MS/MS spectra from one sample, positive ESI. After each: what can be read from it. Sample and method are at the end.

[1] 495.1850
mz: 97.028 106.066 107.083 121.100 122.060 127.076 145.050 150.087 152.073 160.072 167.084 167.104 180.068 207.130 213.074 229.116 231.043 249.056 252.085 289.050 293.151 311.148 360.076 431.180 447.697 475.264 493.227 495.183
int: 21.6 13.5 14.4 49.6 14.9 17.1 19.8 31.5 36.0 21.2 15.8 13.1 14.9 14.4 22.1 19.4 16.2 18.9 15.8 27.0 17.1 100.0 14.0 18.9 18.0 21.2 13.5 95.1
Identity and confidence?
Best ion formula, uncertain: C24H31O11+. This scan alone may not settle the call. Eluted at 2.2 min.
Assigned peaks: m/z 97.028 C5H5O2+; m/z 121.100 C9H13+; m/z 127.076 C7H11O2+; m/z 145.050 C6H9O4+; m/z 167.084 C13H11+; m/z 213.074 C10H13O5+; m/z 293.151 C20H21O2+; m/z 311.148 C16H23O6+ (C8H8O5 lost); m/z 495.183 C24H31O11+ precursor

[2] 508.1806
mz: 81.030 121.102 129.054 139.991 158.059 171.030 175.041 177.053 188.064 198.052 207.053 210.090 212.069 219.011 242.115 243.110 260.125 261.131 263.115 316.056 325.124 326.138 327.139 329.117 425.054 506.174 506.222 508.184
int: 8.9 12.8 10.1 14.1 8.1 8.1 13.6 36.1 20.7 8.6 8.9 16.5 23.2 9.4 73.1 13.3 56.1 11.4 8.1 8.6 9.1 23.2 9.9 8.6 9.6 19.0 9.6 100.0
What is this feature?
Ion C24H30NO11+, likely [M+H]+ of C24H29NO11; structure open. This scan alone may not settle the call. Eluted at 2.2 min.
Assigned peaks: m/z 121.102 C9H13+; m/z 129.054 C6H9O3+; m/z 158.059 C10H8NO+; m/z 177.053 C10H9O3+; m/z 210.090 C14H12NO+; m/z 212.069 C13H10NO2+; m/z 219.011 C7H7O8+; m/z 242.115 C15H16NO2+; m/z 260.125 C15H18NO3+; m/z 325.124 C23H17O2+ (CH13NO9 lost); m/z 326.138 C19H20NO4+ (C5H10O7 lost); m/z 329.117 C22H17O3+ (C2H13NO8 lost); m/z 508.184 C24H30NO11+ precursor

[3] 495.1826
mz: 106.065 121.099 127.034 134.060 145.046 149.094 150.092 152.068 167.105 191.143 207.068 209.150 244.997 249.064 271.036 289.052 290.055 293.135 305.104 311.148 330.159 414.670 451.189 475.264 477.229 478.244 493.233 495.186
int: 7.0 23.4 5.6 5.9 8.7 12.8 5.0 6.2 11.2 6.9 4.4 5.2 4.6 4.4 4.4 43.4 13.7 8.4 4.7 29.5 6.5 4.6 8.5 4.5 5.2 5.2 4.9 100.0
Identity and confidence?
Best ion formula, uncertain: C24H31O11+. This scan alone may not settle the call. Eluted at 2.2 min.
Assigned peaks: m/z 121.099 C9H13+; m/z 167.105 C10H15O2+; m/z 191.143 C13H19O+; m/z 289.052 C11H13O9+; m/z 293.135 C16H21O5+; m/z 305.104 C9H21O11+ (C15H10 lost); m/z 311.148 C16H23O6+ (C8H8O5 lost); m/z 495.186 C24H31O11+ precursor

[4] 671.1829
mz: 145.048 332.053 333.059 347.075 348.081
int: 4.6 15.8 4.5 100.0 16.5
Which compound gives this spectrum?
Ion C29H35O18+, likely [M+H]+ of C29H34O18; structure open. Likely class: Flavonoids. Eluted at 2.2 min.
Assigned peaks: m/z 145.048 C6H9O4+; m/z 347.075 C17H15O8+
Possible structures for C29H34O18 [M+H]+ (probability): COc1cc(-c2oc3cc(O)c(OC)c(O)c3c(=O)c2OC2OC(COC3OC(CO)C(O)C(O)C3O)C(O)C(O)C2O)ccc1O (8%); Limocitrin 3-O-sophoroside, COc1cc(-c2oc3c(OC)c(O)cc(O)c3c(=O)c2OC2OC(CO)C(O)C(O)C2OC2OC(CO)C(O)C(O)C2O)ccc1O (3%); COc1cc(-c2oc3c(OC)c(O)cc(O)c3c(=O)c2OC2OC(COC3OC(CO)C(O)C(O)C3O)C(O)C(O)C2O)ccc1O (in silico) (3%); not listed (86%)

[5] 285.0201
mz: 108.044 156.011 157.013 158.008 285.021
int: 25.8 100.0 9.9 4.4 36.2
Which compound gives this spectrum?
Likely Sulfachloropyridazine, Nc1ccc(S(=O)(=O)Nc2ccc(Cl)nn2)cc1 (C10H9ClN4O2S, [M+H]+). Likely class: Benzene and substituted derivatives. Eluted at 2.3 min.
Assigned peaks: m/z 108.044 C6H6NO+ (C4H4ClN3OS lost); m/z 156.011 C6H6NO2S+ from *S(=O)(=O)c1ccc(N)cc1; m/z 285.021 C10H10ClN4O2S+ precursor
Possible structures for C10H9ClN4O2S [M+H]+ (probability): Sulfachloropyridazine, Nc1ccc(S(=O)(=O)Nc2ccc(Cl)nn2)cc1 (89%); Sulfaclozine, Nc1ccc(S(=O)(=O)Nc2cncc(Cl)n2)cc1 (4%); not listed (7%)

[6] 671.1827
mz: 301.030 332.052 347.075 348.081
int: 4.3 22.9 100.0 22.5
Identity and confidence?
Ion C29H35O18+, likely [M+H]+ of C29H34O18; structure open. Likely class: Flavonoids. Eluted at 2.3 min.
Assigned peaks: m/z 347.075 C17H15O8+
Possible structures for C29H34O18 [M+H]+ (probability): COc1cc(-c2oc3cc(O)c(OC)c(O)c3c(=O)c2OC2OC(COC3OC(CO)C(O)C(O)C3O)C(O)C(O)C2O)ccc1O (8%); Limocitrin 3-O-sophoroside, COc1cc(-c2oc3c(OC)c(O)cc(O)c3c(=O)c2OC2OC(CO)C(O)C(O)C2OC2OC(CO)C(O)C(O)C2O)ccc1O (3%); COc1cc(-c2oc3c(OC)c(O)cc(O)c3c(=O)c2OC2OC(COC3OC(CO)C(O)C(O)C3O)C(O)C(O)C2O)ccc1O (in silico) (3%); not listed (86%)

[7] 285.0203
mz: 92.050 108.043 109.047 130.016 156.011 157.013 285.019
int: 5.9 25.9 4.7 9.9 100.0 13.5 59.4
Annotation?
Likely Sulfachloropyridazine, Nc1ccc(S(=O)(=O)Nc2ccc(Cl)nn2)cc1 (C10H9ClN4O2S, [M+H]+). Likely class: Benzene and substituted derivatives. Eluted at 2.3 min.
Assigned peaks: m/z 92.050 C6H6N+ from *c1ccc(N)cc1; m/z 108.043 C6H6NO+ (C4H4ClN3OS lost); m/z 130.016 C4H5ClN3+ from *Nc1ccc(Cl)nn1; m/z 156.011 C6H6NO2S+ from *S(=O)(=O)c1ccc(N)cc1; m/z 285.019 C10H10ClN4O2S+ precursor
Possible structures for C10H9ClN4O2S [M+H]+ (probability): Sulfachloropyridazine, Nc1ccc(S(=O)(=O)Nc2ccc(Cl)nn2)cc1 (80%); Sulfaclozine, Nc1ccc(S(=O)(=O)Nc2cncc(Cl)n2)cc1 (5%); not listed (15%)

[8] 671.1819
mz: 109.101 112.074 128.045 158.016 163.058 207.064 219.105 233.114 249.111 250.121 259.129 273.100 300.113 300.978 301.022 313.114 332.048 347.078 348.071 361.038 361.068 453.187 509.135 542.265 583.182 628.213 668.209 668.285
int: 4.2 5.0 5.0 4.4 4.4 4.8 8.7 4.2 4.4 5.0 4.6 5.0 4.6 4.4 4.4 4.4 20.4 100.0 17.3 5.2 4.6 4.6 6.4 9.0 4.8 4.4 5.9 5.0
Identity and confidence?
Ion C29H35O18+, likely [M+H]+ of C29H34O18; structure open. Likely class: Flavonoids. Eluted at 2.3 min.
Assigned peaks: m/z 109.101 C8H13+; m/z 163.058 C6H11O5+; m/z 207.064 C11H11O4+; m/z 249.111 C14H17O4+; m/z 313.114 C11H21O10+; m/z 347.078 C17H15O8+; m/z 361.038 C13H13O12+; m/z 361.068 C21H13O6+; m/z 453.187 C26H29O7+

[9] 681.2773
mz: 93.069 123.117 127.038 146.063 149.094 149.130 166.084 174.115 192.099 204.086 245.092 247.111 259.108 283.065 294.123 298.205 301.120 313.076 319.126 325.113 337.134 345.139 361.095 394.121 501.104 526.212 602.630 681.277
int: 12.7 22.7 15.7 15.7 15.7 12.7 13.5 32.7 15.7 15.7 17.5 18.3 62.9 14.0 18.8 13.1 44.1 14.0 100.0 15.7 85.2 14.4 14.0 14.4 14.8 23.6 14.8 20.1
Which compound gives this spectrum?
Low-mass fragments fit 123.117 C9H15+. No confident formula. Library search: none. Eluted at 2.3 min.

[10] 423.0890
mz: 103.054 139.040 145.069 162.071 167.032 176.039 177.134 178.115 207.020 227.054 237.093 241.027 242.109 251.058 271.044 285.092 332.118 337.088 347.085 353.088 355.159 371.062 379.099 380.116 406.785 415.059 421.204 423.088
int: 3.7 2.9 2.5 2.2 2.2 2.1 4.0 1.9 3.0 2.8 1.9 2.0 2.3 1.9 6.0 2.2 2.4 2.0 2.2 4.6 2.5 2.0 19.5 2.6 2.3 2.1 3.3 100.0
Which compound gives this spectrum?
Best ion formula, uncertain: C17H20NaO11+. Eluted at 2.4 min.
Assigned peaks: m/z 103.054 C8H7+; m/z 167.032 C6H8NaO4+; m/z 227.054 C10H11O6+ (C7H9NaO5 lost); m/z 337.088 C14H18NaO8+ (C3H2O3 lost); m/z 353.088 C16H17O9+ (CH3NaO2 lost); m/z 371.062 C15H15O11+ (C2H5Na lost); m/z 379.099 C16H20NaO9+ (CO2 lost); m/z 423.088 C17H20NaO11+ precursor

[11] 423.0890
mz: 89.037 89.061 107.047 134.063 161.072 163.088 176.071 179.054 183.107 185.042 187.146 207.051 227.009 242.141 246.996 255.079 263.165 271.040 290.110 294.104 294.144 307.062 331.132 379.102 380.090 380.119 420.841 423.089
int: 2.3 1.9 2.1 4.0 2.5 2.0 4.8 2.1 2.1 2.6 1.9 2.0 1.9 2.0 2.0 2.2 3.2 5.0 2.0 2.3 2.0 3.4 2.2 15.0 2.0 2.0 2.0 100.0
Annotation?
Best ion formula, uncertain: C17H20NaO11+. This scan alone may not settle the call. Eluted at 2.4 min.
Assigned peaks: m/z 89.061 C4H9O2+; m/z 107.047 C5H8NaO+; m/z 179.054 C6H11O6+; m/z 185.042 C6H10NaO5+; m/z 207.051 C7H11O7+; m/z 271.040 C9H12NaO8+ (C8H8O3 lost); m/z 379.102 C16H20NaO9+ (CO2 lost); m/z 423.089 C17H20NaO11+ precursor

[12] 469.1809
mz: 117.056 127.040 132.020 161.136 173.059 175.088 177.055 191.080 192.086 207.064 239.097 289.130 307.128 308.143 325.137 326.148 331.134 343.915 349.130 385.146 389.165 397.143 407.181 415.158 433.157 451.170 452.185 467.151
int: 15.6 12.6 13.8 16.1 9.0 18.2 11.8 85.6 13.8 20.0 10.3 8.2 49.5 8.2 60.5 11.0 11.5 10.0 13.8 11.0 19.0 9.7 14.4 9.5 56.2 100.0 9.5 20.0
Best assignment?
Losses from the precursor: H2O to 451.170, 2 H2O to 433.157, C6H10O5 to 307.128. Ranked ion formulas (unconfirmed): C21H29N2O10+, score 0.49; C25H29N2O5S+, score 0.09. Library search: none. Eluted at 2.4 min.

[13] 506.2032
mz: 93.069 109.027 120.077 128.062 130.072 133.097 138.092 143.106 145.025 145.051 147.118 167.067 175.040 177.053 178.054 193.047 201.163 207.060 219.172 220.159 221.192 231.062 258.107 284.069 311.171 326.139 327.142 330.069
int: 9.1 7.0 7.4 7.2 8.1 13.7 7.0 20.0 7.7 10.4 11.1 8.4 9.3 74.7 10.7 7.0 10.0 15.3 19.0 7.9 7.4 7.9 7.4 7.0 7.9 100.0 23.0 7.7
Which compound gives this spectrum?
Ion C25H32NO10+, likely [M+H]+ of C25H31NO10; structure open. This scan alone may not settle the call. Eluted at 2.4 min.
Assigned peaks: m/z 93.069 C7H9+; m/z 109.027 C6H5O2+; m/z 138.092 C8H12NO+; m/z 143.106 C8H15O2+; m/z 147.118 C11H15+; m/z 177.053 C10H9O3+; m/z 193.047 C10H9O4+; m/z 201.163 C15H21+; m/z 219.172 C15H23O+; m/z 326.139 C19H20NO4+ (C6H12O6 lost)

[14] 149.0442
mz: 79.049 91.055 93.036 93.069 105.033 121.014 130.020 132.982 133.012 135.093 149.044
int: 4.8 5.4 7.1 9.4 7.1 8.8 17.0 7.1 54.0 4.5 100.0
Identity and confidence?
Best ion formula, uncertain: C5H9O5+. This scan alone may not settle the call. Eluted at 2.4 min.
Assigned peaks: m/z 121.014 C3H5O5+ (C2H4 lost); m/z 133.012 C4H5O5+ (CH4 lost); m/z 149.044 C5H9O5+ precursor
Possible structures for C5H8O5 [M+H]+ (probability): Ribono-1,4-lactone, O=C1OC(CO)C(O)C1O (13%); not listed (87%)

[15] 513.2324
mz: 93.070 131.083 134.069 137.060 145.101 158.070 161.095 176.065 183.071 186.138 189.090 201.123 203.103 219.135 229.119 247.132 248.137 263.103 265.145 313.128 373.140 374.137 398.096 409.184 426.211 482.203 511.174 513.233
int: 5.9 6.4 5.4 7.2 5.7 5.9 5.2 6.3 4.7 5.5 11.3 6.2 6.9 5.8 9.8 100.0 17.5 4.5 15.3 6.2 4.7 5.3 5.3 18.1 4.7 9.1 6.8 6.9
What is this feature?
Best ion formula, uncertain: C25H37O11+. Eluted at 2.4 min.
Assigned peaks: m/z 93.070 C7H9+; m/z 137.060 C8H9O2+; m/z 145.101 C11H13+; m/z 161.095 C11H13O+; m/z 189.090 C12H13O2+; m/z 229.119 C15H17O2+; m/z 247.132 C15H19O3+; m/z 265.145 C15H21O4+; m/z 313.128 C15H21O7+; m/z 409.184 C21H29O8+ (C4H8O3 lost); m/z 513.233 C25H37O11+ precursor

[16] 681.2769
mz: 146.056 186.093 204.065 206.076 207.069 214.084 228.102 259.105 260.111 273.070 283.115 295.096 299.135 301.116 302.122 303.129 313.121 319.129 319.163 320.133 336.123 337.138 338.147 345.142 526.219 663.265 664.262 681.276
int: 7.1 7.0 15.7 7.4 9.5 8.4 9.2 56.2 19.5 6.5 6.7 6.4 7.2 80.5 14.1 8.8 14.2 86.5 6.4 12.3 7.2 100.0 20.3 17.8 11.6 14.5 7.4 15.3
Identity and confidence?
Losses from the precursor: H2O to 663.265. Ranked ion formulas (unconfirmed): C34H41N4O11+, score 0.14; C39H41N2O9+, score 0.08. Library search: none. Eluted at 2.4 min.

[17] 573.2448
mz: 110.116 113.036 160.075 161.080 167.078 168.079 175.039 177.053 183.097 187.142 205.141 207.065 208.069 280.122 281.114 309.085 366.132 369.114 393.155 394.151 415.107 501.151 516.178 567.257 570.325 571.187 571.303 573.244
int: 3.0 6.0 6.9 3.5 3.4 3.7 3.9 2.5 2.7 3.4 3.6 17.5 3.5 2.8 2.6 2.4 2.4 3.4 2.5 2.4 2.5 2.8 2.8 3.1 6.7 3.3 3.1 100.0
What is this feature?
Best ion formula, uncertain: C29H37N2O10+. This scan alone may not settle the call. Eluted at 2.4 min.
Assigned peaks: m/z 160.075 C10H10NO+; m/z 161.080 C7H13O4+; m/z 168.079 C12H10N+; m/z 175.039 C10H7O3+; m/z 177.053 C10H9O3+; m/z 183.097 C5H15N2O5+; m/z 187.142 C9H19N2O2+; m/z 205.141 C10H21O4+; m/z 207.065 C11H11O4+; m/z 309.085 C17H13N2O4+; m/z 366.132 C21H20NO5+; m/z 369.114 C17H21O9+; m/z 501.151 C24H25N2O10+ (C5H12 lost); m/z 573.244 C29H37N2O10+ precursor

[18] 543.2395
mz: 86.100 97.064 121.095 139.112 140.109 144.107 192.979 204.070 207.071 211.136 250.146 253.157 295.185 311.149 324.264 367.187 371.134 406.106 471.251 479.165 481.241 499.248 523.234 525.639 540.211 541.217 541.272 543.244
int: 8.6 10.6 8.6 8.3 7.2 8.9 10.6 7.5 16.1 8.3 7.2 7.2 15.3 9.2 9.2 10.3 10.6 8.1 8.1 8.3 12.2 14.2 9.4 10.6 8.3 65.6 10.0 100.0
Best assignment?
Losses from the precursor: HF to 523.234, CO2 to 499.248. Low-mass fragments fit 139.112 C9H15O+. No confident formula. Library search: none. Eluted at 2.4 min.

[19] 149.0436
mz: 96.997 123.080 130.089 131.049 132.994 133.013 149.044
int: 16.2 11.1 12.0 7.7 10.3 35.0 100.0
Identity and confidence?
Best ion formula, uncertain: C5H9O5+. This scan alone may not settle the call. Eluted at 2.4 min.

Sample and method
Sample origin: Citrus sinensis
Acquired on: maXis 4G
Material: leaf
Extract: ethanol (100%)
Study: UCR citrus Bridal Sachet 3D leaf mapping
Keywords: citrus, orange, HLB, greening, leaf
